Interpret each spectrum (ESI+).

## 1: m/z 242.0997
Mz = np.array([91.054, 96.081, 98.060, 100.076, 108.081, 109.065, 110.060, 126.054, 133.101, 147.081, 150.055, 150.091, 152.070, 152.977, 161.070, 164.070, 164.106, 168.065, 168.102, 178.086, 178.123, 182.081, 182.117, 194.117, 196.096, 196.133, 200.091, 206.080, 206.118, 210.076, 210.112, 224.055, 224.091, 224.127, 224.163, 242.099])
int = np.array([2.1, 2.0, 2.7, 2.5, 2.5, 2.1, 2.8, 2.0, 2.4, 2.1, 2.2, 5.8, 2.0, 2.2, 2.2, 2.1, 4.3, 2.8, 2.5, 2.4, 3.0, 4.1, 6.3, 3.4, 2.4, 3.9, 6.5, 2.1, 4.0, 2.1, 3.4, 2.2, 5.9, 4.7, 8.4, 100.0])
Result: Ion formula probably C9H17NNaO5+. Another ion of the same compound would help confirm this. Eluted at 1.8 min.

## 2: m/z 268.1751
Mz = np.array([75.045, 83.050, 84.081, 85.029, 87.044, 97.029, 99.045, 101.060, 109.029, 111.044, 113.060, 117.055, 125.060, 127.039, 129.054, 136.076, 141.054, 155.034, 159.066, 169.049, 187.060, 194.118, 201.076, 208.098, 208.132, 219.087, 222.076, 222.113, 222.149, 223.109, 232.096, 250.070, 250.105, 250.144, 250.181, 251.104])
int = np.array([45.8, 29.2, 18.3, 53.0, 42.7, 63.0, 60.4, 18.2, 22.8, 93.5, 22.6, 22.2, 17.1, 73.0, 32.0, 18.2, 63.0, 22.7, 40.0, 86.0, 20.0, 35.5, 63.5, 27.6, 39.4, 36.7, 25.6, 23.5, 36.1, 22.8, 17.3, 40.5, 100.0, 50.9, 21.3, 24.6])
ion = ["C3H7O2+", "C5H7O+", "", "C4H5O2+", "C4H7O2+", "C5H5O2+", "C5H7O2+", "C5H9O2+", "C6H5O2+", "C6H7O2+", "C6H9O2+", "C5H9O3+", "C7H9O2+", "C6H7O3+", "C6H9O3+", "", "C7H9O3+", "", "", "", "", "", "", "", "", "", "", "", "", "", "", "", "", "", "", ""]
Result: Ion formula probably C11H26NO6+. This spectrum alone may not be enough to confirm it. (p = 0.69). Eluted at 1.8 min.

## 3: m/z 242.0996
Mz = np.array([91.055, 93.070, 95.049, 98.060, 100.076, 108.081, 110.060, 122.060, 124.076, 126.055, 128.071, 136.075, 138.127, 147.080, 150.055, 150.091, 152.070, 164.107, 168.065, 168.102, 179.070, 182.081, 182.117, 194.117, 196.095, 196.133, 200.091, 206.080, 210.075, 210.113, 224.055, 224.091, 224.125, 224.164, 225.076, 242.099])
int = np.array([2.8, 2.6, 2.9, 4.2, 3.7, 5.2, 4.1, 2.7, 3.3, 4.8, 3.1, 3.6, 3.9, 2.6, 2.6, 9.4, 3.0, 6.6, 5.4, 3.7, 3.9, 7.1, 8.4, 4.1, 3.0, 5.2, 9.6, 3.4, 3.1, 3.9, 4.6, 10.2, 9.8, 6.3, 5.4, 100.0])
ion = ["C7H7+", "C7H9+", "C6H7O+", "C5H8NO+", "C5H10NO+", "C7H10N+", "C6H8NO+", "C7H8NO+", "C7H10NO+", "C6H8NO2+", "C6H10NO2+", "C8H10NO+", "", "", "C8H8NO2+ (CH9NaO3 lost)", "C9H12NO+ (H5NaO4 lost)", "C8H10NO2+ (CH7NaO3 lost)", "", "", "C9H14NO2+ (H3NaO3 lost)", "", "C9H12NO3+ (H5NaO2 lost)", "", "", "C8H15NNaO3+ (CH2O2 lost)", "", "", "", "C8H13NNaO4+ (CH4O lost)", "", "", "C9H15NNaO4+ (H2O lost)", "", "", "", "precursor"]
Result: Ion formula probably C9H17NNaO5+. Another ion of the same compound would help confirm this. (p = 0.74). Eluted at 1.7 min.

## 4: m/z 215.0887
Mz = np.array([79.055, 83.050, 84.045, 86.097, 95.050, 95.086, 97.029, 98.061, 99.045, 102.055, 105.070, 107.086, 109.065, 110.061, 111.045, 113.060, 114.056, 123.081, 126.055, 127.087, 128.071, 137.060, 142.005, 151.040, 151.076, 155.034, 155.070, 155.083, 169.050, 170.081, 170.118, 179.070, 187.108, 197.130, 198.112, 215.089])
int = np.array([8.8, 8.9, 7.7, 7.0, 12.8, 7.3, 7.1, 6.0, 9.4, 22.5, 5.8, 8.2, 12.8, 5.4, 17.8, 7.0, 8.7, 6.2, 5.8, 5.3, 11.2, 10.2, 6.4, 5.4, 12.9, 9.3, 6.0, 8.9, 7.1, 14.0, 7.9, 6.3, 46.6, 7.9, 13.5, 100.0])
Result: By mass alone: 170.081 C8H12NO3+, 155.034 C7H7O4+, 105.070 C8H9+, 79.055 C6H7+. No confident formula. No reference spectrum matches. Eluted at 1.8 min.

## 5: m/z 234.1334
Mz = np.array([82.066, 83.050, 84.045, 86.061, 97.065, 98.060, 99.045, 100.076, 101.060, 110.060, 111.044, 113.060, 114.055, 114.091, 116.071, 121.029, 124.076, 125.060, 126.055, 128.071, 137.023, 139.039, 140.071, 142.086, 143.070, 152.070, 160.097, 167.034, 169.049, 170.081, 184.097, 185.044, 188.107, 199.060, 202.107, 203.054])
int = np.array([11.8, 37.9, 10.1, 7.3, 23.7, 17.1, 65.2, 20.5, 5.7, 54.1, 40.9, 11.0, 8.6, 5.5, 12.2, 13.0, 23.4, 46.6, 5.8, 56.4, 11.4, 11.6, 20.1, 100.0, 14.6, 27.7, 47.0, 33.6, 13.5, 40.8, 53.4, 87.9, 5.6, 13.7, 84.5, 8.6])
ion = ["C5H8N+", "C5H7O+", "C4H6NO+", "C4H8NO+", "C6H9O+", "C5H8NO+", "C5H7O2+", "C5H10NO+", "C5H9O2+", "C6H8NO+", "C6H7O2+", "C6H9O2+", "C5H8NO2+", "C6H12NO+", "C5H10NO2+", "C7H5O2+", "C7H10NO+", "C7H9O2+", "C6H8NO2+", "C6H10NO2+", "", "C7H7O3+ (C3H13NO2 lost)", "C7H10NO2+ (C3H10O3 lost)", "C7H12NO2+ (C3H8O3 lost)", "C7H11O3+ (C3H9NO2 lost)", "C8H10NO2+ (C2H10O3 lost)", "C7H14NO3+ (C3H6O2 lost)", "", "", "C8H12NO3+ (C2H8O2 lost)", "C9H14NO3+ (CH6O2 lost)", "", "", "", "C9H16NO4+ (CH4O lost)", ""]
Result: [M+H]+ of C10H19NO5; a weak lead is N-(4-hydroxy-2,5-dimethoxy-6-methyloxan-3-yl)acetamide, COC1OC(C)C(OC)C(O)C1NC(C)=O or something close to it. Class: Organooxygen compounds. (p = 0.50). Eluted at 1.7 min.

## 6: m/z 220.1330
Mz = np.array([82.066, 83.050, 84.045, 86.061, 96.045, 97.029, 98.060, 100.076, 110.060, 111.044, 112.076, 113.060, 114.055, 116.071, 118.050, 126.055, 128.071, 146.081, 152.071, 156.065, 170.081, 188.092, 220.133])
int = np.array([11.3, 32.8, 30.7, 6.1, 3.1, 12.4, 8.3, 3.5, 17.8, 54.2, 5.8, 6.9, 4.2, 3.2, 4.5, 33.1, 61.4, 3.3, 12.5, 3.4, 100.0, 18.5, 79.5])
ion = ["C5H8N+", "C5H7O+", "C4H6NO+", "C4H8NO+", "", "C5H5O2+", "C5H8NO+", "", "C6H8NO+", "C6H7O2+", "C6H10NO+", "C6H9O2+", "C5H8NO2+", "", "", "C6H8NO2+ (C7H10 lost)", "C6H10NO2+ (C7H8 lost)", "", "C8H10NO2+ (C5H8 lost)", "", "", "", "precursor"]
Result: Likely formula C13H17NO2 ([M+H]+, ion C13H18NO2+). (p = 0.79). Eluted at 1.6 min.

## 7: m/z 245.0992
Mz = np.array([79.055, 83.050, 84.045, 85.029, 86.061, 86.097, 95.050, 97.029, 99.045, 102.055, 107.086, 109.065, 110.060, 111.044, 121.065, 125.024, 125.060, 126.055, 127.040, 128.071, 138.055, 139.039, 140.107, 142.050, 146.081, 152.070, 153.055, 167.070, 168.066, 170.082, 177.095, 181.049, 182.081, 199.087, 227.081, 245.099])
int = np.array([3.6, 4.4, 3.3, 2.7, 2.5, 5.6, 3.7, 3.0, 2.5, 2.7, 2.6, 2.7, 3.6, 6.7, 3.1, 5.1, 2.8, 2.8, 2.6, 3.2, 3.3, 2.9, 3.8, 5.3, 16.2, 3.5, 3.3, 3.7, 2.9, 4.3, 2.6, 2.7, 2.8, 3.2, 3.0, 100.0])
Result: By mass alone: 168.066 C8H10NO3+, 140.107 C8H14NO+, 138.055 C7H8NO2+, 128.071 C6H10NO2+, 126.055 C6H8NO2+, 121.065 C8H9O+, 110.060 C6H8NO+, 109.065 C7H9O+, 107.086 C8H11+, 102.055 C4H8NO2+, 95.050 C6H7O+, 83.050 C5H7O+, 79.055 C6H7+. No confident formula. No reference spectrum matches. Eluted at 1.8 min.

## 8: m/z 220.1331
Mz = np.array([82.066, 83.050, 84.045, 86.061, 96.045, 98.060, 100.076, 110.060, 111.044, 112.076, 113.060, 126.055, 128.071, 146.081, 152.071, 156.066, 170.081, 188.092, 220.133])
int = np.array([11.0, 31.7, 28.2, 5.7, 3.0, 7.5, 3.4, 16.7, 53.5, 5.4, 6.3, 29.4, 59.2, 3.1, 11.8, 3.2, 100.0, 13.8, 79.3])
ion = ["C5H8N+", "C5H7O+", "C4H6NO+", "C4H8NO+", "", "C5H8NO+", "", "C6H8NO+", "C6H7O2+", "C6H10NO+", "C6H9O2+", "C6H8NO2+ (C7H10 lost)", "C6H10NO2+ (C7H8 lost)", "", "C8H10NO2+ (C5H8 lost)", "", "", "", "precursor"]
Result: Likely formula C13H17NO2 ([M+H]+, ion C13H18NO2+). (p = 0.79). Eluted at 1.7 min.

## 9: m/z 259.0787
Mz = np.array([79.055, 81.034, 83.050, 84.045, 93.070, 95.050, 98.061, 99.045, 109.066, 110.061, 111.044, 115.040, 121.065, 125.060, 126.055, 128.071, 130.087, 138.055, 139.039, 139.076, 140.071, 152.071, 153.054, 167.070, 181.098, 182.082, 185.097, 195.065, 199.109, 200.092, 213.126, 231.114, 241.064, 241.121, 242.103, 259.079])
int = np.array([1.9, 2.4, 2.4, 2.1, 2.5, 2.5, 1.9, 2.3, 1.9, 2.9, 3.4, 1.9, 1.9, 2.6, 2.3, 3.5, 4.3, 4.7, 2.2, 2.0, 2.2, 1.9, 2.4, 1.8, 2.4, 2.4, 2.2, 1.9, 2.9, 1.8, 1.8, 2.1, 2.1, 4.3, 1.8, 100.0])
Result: Ion formula C9H16NaO7+; adduct and structure open. Another ion of the same compound would help confirm this. Eluted at 1.6 min.

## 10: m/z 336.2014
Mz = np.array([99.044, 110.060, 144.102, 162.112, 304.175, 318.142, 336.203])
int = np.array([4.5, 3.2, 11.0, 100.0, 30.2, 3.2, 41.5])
ion = ["C5H7O2+", "", "C7H14NO2+", "C7H16NO3+", "C14H26NO6+ (CH4O lost)", "", "precursor"]
Result: Likely formula C15H29NO7 ([M+H]+, ion C15H30NO7+). (p = 0.72). Eluted at 1.8 min.

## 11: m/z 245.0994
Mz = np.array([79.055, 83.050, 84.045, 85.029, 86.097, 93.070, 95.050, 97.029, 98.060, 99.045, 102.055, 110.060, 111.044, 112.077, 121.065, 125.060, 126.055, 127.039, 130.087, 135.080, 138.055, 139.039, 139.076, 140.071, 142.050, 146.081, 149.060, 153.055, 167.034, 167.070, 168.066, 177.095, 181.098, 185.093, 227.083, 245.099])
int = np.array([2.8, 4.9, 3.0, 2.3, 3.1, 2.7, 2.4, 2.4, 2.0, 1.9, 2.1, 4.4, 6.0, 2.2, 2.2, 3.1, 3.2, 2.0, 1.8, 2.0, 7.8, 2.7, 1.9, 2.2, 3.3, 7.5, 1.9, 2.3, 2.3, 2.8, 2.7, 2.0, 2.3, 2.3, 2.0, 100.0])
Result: By mass alone: 168.066 C8H10NO3+, 140.071 C7H10NO2+, 138.055 C7H8NO2+, 135.080 C9H11O+, 126.055 C6H8NO2+, 121.065 C8H9O+, 110.060 C6H8NO+, 102.055 C4H8NO2+, 98.060 C5H8NO+, 95.050 C6H7O+, 93.070 C7H9+, 83.050 C5H7O+, 79.055 C6H7+. No confident formula. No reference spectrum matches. Eluted at 1.6 min.

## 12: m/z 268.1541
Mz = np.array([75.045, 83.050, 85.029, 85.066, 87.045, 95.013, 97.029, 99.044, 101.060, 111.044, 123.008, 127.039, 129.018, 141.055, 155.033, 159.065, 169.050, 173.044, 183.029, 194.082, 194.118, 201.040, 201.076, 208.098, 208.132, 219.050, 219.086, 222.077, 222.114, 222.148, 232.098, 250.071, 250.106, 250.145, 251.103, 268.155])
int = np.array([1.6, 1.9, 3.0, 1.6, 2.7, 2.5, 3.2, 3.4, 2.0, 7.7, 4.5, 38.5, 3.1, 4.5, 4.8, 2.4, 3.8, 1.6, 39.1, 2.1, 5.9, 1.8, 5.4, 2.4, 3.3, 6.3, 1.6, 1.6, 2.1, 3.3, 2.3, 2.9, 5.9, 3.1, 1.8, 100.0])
ion = ["", "C5H7O+", "C4H5O2+", "C5H9O+", "C4H7O2+", "C5H3O2+", "C5H5O2+", "C5H7O2+", "C5H9O2+", "C6H7O2+", "", "C6H7O3+", "C5H5O4+", "C7H9O3+", "C7H7O4+", "C7H11O4+", "C8H9O4+ (C6H13N lost)", "", "", "C10H12NO3+ (C4H10O lost)", "C11H16NO2+ (C3H6O2 lost)", "", "", "C11H14NO3+ (C3H8O lost)", "", "", "", "", "C12H16NO3+ (C2H6O lost)", "", "", "", "", "C14H20NO3+ (H2O lost)", "", "precursor"]
Result: Ion formula C14H22NO4+; adduct and structure open. (p = 0.91). Eluted at 1.7 min.

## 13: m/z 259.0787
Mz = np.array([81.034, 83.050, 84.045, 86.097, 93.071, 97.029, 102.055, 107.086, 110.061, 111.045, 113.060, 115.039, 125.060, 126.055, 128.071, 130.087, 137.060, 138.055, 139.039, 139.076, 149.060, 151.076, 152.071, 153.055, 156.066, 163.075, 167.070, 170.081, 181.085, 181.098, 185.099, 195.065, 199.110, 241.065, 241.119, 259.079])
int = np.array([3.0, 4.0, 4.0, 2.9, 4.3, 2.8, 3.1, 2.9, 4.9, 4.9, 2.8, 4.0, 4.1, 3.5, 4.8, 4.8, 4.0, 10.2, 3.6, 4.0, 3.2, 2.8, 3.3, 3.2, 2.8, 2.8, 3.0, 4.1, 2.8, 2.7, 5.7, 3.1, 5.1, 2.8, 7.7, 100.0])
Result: By mass alone: 152.071 C8H10NO2+, 138.055 C7H8NO2+, 126.055 C6H8NO2+, 115.039 C5H7O3+, 113.060 C6H9O2+, 110.061 C6H8NO+, 107.086 C8H11+, 102.055 C4H8NO2+, 97.029 C5H5O2+, 93.071 C7H9+, 84.045 C4H6NO+, 83.050 C5H7O+, 81.034 C5H5O+. No confident formula. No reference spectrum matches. Eluted at 1.7 min.

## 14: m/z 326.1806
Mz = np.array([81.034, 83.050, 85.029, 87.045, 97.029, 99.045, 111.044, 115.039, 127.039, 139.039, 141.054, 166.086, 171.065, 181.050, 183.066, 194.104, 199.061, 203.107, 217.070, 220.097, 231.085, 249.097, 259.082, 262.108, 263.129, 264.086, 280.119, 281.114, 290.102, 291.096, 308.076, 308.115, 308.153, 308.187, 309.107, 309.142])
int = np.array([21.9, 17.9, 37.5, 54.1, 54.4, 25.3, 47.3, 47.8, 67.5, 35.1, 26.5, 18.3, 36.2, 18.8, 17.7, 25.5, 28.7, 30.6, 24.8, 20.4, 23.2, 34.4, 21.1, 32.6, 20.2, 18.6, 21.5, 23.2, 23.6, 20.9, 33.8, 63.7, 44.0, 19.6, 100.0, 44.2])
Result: Ion formula probably C13H28NO8+. Another ion of the same compound would help confirm this. Eluted at 1.6 min.

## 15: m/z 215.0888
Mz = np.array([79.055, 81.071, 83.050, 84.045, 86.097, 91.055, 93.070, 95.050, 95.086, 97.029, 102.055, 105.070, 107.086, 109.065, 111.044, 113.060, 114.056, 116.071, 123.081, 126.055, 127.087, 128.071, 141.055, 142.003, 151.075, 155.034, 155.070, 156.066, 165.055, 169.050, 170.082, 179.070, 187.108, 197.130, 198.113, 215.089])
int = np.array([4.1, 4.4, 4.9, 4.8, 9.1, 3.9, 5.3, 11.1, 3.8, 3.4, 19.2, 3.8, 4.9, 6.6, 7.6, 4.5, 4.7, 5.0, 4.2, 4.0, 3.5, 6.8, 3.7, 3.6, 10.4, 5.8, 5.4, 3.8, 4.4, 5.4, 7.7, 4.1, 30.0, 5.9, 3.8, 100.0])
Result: By mass alone: 170.082 C8H12NO3+, 156.066 C7H10NO3+, 155.034 C7H7O4+, 141.055 C7H9O3+, 105.070 C8H9+, 91.055 C7H7+, 79.055 C6H7+. No confident formula. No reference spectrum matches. Eluted at 1.7 min.

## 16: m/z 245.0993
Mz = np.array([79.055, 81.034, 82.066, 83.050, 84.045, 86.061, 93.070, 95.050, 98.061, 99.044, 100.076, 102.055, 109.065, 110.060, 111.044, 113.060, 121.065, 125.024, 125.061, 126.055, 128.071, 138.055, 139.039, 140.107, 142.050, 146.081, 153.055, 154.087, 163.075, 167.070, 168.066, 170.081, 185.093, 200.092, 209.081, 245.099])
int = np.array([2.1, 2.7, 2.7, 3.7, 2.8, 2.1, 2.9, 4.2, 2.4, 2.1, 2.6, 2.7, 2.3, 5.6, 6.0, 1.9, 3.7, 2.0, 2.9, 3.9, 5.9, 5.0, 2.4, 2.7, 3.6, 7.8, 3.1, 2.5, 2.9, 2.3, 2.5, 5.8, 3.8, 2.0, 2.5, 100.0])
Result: Ion formula probably C9H18NaO6+. Eluted at 1.7 min.

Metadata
Source given for the study: environmental samples
Instrument: Q Exactive
Material: seawater dissolved organic matter
Setting: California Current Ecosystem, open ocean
Extract: solid-phase extraction, PPL cartridge
Data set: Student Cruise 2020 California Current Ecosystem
Tags: DOM, Ocean, CCE
